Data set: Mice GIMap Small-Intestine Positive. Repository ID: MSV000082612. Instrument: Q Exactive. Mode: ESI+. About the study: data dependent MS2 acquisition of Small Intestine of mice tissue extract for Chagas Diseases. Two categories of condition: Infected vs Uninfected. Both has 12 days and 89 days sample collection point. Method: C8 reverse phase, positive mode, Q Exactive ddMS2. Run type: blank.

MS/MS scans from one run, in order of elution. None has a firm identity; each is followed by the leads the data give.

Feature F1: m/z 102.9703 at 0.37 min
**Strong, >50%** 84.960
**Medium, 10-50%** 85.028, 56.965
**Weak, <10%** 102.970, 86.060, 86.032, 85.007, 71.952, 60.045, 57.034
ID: Reads as inorganic or metal-containing ion. This scan alone may not settle the call.

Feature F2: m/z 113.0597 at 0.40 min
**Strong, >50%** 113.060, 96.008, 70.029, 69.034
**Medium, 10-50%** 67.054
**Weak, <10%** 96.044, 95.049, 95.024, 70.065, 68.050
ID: Ion C6H9O2+, likely [M+H]+ of C6H8O2; structure open.

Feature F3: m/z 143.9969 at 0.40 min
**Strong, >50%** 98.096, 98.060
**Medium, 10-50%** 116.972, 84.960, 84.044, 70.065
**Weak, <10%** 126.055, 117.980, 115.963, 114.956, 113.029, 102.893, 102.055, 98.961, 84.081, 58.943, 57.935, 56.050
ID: Formula: undetermined. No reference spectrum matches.

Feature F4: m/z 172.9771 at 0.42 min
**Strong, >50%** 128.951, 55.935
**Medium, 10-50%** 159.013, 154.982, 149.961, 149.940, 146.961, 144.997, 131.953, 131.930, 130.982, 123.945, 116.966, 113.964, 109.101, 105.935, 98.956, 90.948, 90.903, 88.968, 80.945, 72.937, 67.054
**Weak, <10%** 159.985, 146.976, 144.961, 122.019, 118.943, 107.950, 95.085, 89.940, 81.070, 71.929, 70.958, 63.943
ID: Reads as inorganic or metal-containing ion.

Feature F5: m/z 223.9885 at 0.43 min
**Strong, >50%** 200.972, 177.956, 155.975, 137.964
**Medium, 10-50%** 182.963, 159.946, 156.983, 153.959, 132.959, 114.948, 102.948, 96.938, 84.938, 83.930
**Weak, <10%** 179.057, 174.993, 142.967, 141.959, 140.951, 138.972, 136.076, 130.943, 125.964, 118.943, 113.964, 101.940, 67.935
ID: Reads as inorganic or metal-containing ion.

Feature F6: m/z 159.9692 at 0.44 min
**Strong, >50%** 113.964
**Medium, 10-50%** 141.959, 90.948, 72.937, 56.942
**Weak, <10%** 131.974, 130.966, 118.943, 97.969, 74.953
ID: Reads as inorganic or metal-containing ion.

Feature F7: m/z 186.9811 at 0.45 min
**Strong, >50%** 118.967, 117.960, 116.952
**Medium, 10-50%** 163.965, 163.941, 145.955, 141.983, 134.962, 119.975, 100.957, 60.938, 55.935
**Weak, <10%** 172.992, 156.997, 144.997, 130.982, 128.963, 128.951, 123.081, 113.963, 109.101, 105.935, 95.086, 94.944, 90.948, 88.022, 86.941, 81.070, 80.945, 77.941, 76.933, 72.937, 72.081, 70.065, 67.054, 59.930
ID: Reads as inorganic or metal-containing ion.

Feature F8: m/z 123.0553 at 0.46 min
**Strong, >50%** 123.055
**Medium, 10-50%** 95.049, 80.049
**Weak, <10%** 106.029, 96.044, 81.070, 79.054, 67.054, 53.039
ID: Ion formula C6H7N2O+; adduct and structure open.

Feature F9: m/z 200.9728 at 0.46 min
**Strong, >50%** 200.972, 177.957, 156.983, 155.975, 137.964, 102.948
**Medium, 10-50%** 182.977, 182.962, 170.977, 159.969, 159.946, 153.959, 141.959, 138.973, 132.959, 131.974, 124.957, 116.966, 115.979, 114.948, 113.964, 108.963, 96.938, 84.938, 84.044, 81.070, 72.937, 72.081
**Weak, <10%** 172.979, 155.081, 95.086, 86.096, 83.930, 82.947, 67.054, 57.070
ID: Reads as inorganic or metal-containing ion.

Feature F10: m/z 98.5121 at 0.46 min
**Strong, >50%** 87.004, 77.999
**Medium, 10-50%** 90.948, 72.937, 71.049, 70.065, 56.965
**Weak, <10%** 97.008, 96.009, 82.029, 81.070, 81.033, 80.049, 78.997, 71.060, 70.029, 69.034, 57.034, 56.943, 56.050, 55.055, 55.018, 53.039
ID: Formula: undetermined. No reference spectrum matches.

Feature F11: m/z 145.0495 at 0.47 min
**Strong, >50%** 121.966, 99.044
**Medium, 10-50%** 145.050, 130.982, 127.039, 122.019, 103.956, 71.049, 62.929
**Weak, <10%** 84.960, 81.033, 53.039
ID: Ion formula C6H9O4+; adduct and structure open. Much of the strong signal is not assigned to this ion.

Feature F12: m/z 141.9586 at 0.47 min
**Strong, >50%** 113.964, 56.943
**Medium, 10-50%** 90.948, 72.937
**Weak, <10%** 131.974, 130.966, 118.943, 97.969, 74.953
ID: Reads as inorganic or metal-containing ion.

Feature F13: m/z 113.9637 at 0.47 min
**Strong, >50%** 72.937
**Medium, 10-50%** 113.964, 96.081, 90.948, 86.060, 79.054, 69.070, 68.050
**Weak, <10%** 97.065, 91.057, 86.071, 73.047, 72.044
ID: Likely iron adduct ion: FeC2H4NO+.

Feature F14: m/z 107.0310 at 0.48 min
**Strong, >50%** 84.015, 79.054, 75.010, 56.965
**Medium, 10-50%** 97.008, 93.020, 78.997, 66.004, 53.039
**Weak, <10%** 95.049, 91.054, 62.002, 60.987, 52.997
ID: Formula: undetermined. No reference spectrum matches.

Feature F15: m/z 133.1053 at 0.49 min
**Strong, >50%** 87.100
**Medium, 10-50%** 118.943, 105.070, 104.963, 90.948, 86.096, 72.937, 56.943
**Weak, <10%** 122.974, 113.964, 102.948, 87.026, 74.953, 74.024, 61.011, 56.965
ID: Ion formula C6H14NO2+; adduct and structure open. What was isolated is the M+1 isotope of that ion.

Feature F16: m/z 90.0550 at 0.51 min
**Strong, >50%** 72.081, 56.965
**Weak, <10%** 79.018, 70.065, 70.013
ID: Ion formula C3H8NO2+; adduct and structure open. Much of the strong signal is not assigned to this ion.
